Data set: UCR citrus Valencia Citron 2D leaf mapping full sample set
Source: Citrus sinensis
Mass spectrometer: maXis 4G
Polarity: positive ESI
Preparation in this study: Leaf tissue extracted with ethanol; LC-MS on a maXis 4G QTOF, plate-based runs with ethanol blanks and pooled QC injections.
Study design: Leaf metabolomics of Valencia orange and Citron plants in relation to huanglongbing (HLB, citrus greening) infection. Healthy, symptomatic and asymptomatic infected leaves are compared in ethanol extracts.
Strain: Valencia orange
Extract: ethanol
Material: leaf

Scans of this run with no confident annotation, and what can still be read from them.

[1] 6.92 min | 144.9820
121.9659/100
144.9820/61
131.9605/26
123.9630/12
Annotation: Reads as inorganic or metal-containing ion.

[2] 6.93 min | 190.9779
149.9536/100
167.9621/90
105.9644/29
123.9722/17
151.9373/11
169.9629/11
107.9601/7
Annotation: Reads as inorganic or metal-containing ion.

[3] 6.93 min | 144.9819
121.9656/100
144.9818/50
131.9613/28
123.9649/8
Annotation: Reads as inorganic or metal-containing ion.
